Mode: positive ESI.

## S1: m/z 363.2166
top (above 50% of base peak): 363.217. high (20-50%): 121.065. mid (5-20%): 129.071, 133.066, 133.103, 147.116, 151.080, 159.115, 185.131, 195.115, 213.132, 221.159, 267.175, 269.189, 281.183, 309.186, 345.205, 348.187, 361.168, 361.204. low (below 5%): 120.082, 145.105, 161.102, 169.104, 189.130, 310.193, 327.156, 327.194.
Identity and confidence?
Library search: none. No formula scored well. Mass differences fit H2O to 345.205, 2 H2O to 327.194, 3 H2O to 309.186. tR 4.2 min.

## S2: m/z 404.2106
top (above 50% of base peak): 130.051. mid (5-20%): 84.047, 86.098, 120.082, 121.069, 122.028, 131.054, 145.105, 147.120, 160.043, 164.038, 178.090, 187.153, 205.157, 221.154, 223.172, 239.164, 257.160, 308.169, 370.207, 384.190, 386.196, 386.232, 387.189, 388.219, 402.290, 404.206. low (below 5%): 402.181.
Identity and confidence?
Tentative composition C19H34NO6S+. tR 4.2 min.
Peaks:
- 404.206: C19H34NO6S+ precursor
- 386.196: C19H32NO5S+ (H2O lost)
- 308.169: C17H26NO2S+ (C2H8O4 lost)
- 257.160: C14H25O2S+
- 239.164: C14H23O3+
- 223.172: C14H23O2+
- 221.154: C14H21O2+
- 205.157: C14H21O+
- 187.153: C11H23S+
- 178.090: C7H16NO2S+
- 164.038: C5H10NO3S+
- 160.043: C6H10NO2S+
- 147.120: C8H19S+
- 145.105: C8H17S+
- 130.051: C5H8NO3+
- 122.028: C3H8NO2S+
- 121.069: C5H13OS+
- 86.098: C5H12N+

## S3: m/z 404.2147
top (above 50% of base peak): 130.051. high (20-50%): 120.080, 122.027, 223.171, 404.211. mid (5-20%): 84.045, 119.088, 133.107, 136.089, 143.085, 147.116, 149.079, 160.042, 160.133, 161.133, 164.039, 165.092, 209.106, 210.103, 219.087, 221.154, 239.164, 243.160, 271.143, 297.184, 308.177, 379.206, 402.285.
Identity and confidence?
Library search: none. No formula scored well. Fragments with one fitting formula: 84.045 C4H6NO+. tR 4.5 min.

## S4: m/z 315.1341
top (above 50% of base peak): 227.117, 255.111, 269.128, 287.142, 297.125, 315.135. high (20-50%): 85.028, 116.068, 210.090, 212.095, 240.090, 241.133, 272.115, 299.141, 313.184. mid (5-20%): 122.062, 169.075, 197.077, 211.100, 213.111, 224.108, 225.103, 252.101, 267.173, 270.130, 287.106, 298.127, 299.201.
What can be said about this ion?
C17H19N2O4+; most likely C17H18N2O4 as [M+H]+. No structure assigned. tR 4.4 min.
Structure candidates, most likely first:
- C=CC1=C(C)C(=O)NC1=Cc1[nH]c(C=O)c(CCC(=O)O)c1C as [M+H]+ 0.19
- C=CC1=C(C)C(=Cc2[nH]c(C=O)c(CCC(=O)O)c2C)NC1=O as [M+H]+ 0.06
- CCC1=C(C)C(=O)NC1=Cc1[nH]c(C(=O)O)c(CCC(=O)O)c1C as [M+H-H2O]+ 0.05
- not listed 0.70
Peaks:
- 315.135: C17H19N2O4+ precursor
- 297.125: C17H17N2O3+ (H2O lost)
- 269.128: C16H17N2O2+ (CH2O2 lost)
- 255.111: C15H15N2O2+ (C2H4O2 lost)
- 252.101: C16H14NO2+ (CH5NO2 lost)
- 241.133: C15H17N2O+ (C2H2O3 lost)
- 227.117: C14H15N2O+ (C3H4O3 lost)
- 225.103: C14H13N2O+ (C3H6O3 lost)
- 224.108: C15H14NO+ (C2H5NO3 lost)
- 210.090: C14H12NO+
- 169.075: C11H9N2+
- 85.028: C4H5O2+

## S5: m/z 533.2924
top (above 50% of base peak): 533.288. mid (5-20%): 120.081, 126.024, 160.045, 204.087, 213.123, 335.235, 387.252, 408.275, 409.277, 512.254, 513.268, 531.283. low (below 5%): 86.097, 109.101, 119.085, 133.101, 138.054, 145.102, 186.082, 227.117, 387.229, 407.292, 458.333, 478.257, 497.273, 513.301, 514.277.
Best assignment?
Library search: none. No formula scored well. Mass differences fit 2 H2O to 497.273. Fragments with one fitting formula: 120.081 C8H10N+, 86.097 C5H12N+. Commonly read as 120.081 (phenylalanine immonium), 86.097 (leucine or isoleucine immonium), though other structures fit. tR 4.2 min.

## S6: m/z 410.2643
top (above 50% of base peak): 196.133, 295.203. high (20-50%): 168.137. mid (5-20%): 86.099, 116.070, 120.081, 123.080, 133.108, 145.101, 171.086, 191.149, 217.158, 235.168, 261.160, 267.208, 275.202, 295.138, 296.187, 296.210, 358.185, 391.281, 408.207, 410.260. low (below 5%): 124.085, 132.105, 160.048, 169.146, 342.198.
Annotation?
Tentative composition C21H36N3O5+. tR 4.4 min.
Peaks:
- 410.260: C21H36N3O5+ precursor
- 296.187: C16H26NO4+
- 295.203: C16H27N2O3+
- 275.202: C18H27O2+
- 261.160: C15H21N2O2+
- 235.168: C15H23O2+
- 217.158: C15H21O+
- 196.133: C11H18NO2+
- 168.137: C10H18NO+
- 145.101: C11H13+
- 123.080: C8H11O+
- 120.081: C8H10N+
- 116.070: C5H10NO2+

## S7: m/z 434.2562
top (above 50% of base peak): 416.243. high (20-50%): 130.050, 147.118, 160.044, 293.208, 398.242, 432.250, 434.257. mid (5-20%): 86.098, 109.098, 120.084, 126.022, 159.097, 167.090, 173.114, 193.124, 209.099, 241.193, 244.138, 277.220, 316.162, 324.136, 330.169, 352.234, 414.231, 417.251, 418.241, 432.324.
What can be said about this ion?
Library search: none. No formula scored well. Mass differences fit H2O to 416.243. Fragments with one fitting formula: 86.098 C5H12N+. Commonly read as 86.098 (leucine or isoleucine immonium), though other structures fit. tR 4.2 min.

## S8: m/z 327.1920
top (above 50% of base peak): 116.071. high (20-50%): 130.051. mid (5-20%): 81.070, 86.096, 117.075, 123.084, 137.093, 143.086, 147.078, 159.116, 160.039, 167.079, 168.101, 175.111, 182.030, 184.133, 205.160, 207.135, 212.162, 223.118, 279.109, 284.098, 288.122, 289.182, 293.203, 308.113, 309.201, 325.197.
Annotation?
C16H27N2O5+; most likely C16H26N2O5 as [M+H]+. No structure assigned. A better scan would help confirm this. tR 4.5 min.
Peaks:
- 207.135: C8H19N2O4+
- 205.160: C14H21O+
- 184.133: C10H18NO2+
- 175.111: C12H15O+
- 168.101: C9H14NO2+
- 160.039: C9H6NO2+
- 159.116: C12H15+
- 147.078: C5H11N2O3+
- 143.086: C11H11+
- 137.093: C4H13N2O3+
- 130.051: C5H8NO3+
- 116.071: C5H10NO2+
- 86.096: C5H12N+
- 81.070: C6H9+

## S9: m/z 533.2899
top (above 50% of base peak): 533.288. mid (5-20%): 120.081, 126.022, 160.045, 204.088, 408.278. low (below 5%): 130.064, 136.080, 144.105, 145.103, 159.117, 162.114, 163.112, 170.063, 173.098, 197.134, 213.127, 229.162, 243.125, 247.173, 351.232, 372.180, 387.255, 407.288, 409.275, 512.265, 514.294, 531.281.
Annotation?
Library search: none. No formula scored well. Fragments with one fitting formula: 159.117 C12H15+, 120.081 C8H10N+. Commonly read as 120.081 (phenylalanine immonium), though other structures fit. tR 4.2 min.

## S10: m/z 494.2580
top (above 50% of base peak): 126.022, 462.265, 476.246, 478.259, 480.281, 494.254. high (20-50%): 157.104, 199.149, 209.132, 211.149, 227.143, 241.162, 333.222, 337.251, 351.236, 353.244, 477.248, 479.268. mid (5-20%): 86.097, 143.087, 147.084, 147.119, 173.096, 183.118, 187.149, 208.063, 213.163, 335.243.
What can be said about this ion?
Tentative composition C26H40NO6S+. Class: Steroids and steroid derivatives. tR 4.4 min.
Peaks:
- 494.254: C26H40NO6S+ precursor
- 476.246: C26H38NO5S+ (H2O lost)
- 353.244: C24H33O2+
- 351.236: C21H35O2S+
- 337.251: C24H33O+
- 241.162: C14H25OS+
- 227.143: C16H19O+
- 213.163: C16H21+
- 211.149: C16H19+
- 209.132: C16H17+
- 208.063: C7H14NO4S+
- 199.149: C15H19+
- 187.149: C14H19+
- 183.118: C14H15+
- 173.096: C12H13O+
- 157.104: C9H17S+
- 147.119: C8H19S+
- 147.084: C7H15OS+
- 143.087: C11H11+
- 126.022: C2H8NO3S+
- 86.097: C5H12N+

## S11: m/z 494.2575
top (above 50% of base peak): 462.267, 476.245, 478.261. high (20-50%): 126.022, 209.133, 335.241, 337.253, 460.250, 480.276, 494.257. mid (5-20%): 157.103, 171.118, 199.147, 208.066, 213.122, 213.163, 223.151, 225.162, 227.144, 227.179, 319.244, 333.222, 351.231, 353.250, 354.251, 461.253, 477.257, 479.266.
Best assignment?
Ion formula C26H40NO6S+; adduct and structure open. Class: Steroids and steroid derivatives. tR 4.3 min.
Peaks:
- 494.257: C26H40NO6S+ precursor
- 476.245: C26H38NO5S+ (H2O lost)
- 351.231: C24H31O2+
- 227.179: C17H23+
- 227.144: C16H19O+
- 225.162: C17H21+
- 223.151: C14H23S+
- 213.163: C16H21+
- 209.133: C16H17+
- 208.066: C7H14NO4S+
- 199.147: C15H19+
- 157.103: C9H17S+
- 126.022: C2H8NO3S+

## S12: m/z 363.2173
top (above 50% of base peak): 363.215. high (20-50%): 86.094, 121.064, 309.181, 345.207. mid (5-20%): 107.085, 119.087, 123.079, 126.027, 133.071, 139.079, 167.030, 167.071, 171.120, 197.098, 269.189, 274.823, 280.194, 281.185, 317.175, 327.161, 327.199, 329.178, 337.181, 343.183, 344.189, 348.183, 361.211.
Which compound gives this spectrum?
C21H31O5+; most likely C21H30O5 as [M+H]+. No structure assigned. tR 4.4 min.

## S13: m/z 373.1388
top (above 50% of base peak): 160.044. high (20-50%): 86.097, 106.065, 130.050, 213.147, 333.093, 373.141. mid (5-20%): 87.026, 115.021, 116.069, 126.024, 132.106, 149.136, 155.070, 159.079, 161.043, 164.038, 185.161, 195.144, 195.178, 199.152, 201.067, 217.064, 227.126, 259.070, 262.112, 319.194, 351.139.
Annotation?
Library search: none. No formula scored well. Fragments with one fitting formula: 106.065 C7H8N+, 86.097 C5H12N+. Commonly read as 86.097 (leucine or isoleucine immonium), though other structures fit. tR 4.4 min.

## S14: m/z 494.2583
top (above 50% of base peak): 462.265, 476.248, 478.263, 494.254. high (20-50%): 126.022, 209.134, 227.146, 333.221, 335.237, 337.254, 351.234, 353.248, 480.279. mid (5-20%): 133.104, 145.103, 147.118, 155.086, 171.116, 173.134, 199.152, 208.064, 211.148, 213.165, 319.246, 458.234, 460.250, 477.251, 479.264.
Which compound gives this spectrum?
Tentative composition C26H40NO6S+. Class: Steroids and steroid derivatives. tR 4.4 min.
Peaks:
- 494.254: C26H40NO6S+ precursor
- 476.248: C26H38NO5S+ (H2O lost)
- 458.234: C26H36NO4S+ (2 H2O lost)
- 227.146: C13H23OS+
- 211.148: C16H19+
- 208.064: C7H14NO4S+
- 199.152: C12H23S+
- 173.134: C10H21S+
- 171.116: C13H15+
- 155.086: C12H11+
- 147.118: C11H15+
- 133.104: C7H17S+
- 126.022: C2H8NO3S+

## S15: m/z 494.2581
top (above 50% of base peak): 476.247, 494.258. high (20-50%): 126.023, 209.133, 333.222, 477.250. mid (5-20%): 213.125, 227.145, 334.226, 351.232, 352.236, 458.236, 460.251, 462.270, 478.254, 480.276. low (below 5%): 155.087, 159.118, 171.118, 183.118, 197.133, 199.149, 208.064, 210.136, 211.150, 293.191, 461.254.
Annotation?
Tentative composition C26H40NO6S+. Class: Steroids and steroid derivatives. tR 4.2 min.
Peaks:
- 494.258: C26H40NO6S+ precursor
- 476.247: C26H38NO5S+ (H2O lost)
- 458.236: C26H36NO4S+ (2 H2O lost)
- 208.064: C7H14NO4S+
- 155.087: C12H11+
- 126.023: C2H8NO3S+

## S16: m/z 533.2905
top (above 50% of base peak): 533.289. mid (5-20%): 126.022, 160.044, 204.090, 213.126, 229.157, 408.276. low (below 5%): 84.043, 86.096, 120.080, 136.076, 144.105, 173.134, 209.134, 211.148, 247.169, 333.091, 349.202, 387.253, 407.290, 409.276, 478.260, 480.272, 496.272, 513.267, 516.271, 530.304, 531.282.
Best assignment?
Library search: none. No formula scored well. Fragments with one fitting formula: 86.096 C5H12N+. tR 4.2 min.

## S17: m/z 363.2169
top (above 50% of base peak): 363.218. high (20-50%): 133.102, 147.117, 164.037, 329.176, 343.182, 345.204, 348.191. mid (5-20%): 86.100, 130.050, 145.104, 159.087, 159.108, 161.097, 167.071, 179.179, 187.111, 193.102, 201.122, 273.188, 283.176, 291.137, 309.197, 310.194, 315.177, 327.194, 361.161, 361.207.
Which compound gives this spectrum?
Tentative composition C21H31O5+. tR 4.5 min.

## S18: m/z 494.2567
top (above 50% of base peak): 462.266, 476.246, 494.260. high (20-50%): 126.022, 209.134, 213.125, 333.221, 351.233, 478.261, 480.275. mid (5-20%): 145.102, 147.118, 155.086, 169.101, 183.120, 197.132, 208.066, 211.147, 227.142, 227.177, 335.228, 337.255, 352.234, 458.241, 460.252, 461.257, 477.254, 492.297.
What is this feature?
Tentative composition C26H40NO6S+. Class: Steroids and steroid derivatives. tR 4.2 min.
Peaks:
- 494.260: C26H40NO6S+ precursor
- 476.246: C26H38NO5S+ (H2O lost)
- 227.177: C17H23+
- 227.142: C16H19O+
- 213.125: C15H17O+
- 211.147: C16H19+
- 197.132: C15H17+
- 183.120: C11H19S+
- 169.101: C13H13+
- 155.086: C12H11+
- 147.118: C11H15+
- 145.102: C11H13+
- 126.022: C2H8NO3S+

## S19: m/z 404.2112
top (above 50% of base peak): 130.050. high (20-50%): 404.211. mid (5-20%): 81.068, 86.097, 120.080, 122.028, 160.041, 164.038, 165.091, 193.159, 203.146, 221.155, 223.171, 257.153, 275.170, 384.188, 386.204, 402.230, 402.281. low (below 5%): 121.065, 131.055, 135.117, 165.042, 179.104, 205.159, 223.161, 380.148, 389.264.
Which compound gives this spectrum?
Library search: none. Candidate ion formulas, none certain: C19H34NO6S+ (89% of fragment height). Top candidate: [M+H]+ of C19H33NO6S. Assuming C19H34NO6S+: main product ions: 386.204 C19H32NO5S+, 257.153 C17H21O2+, 223.171 C14H23O2+, 205.159 C14H21O+, 203.146 C11H23OS+, 193.159 C13H21O+, 165.091 C10H13O2+, 164.038 C5H10NO3S+, 160.041 C6H10NO2S+, 135.117 C10H15+, 130.050 C5H8NO3+, 122.028 C3H8NO2S+, 121.065 C8H9O+, 120.080 C8H10N+, 86.097 C5H12N+, 81.068 C6H9+. tR 4.3 min.

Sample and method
Organism: Mus musculus
Instrument: maXis
Study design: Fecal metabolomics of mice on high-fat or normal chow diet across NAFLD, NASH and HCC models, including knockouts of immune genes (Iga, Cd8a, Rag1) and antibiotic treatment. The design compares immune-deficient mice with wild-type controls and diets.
Treatment: high-fat diet
Antibiotics: ampicillin, vancomycin, neomycin, metronidazole
Health: NASH, obesity, HCC,CD8KO, ABX
Material: feces
Extract: ethanol-water (9:1)
Genotype: Cd8a knockout
Method: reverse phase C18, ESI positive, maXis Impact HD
Strain: C57Bl/6
Time: 11 months
Project: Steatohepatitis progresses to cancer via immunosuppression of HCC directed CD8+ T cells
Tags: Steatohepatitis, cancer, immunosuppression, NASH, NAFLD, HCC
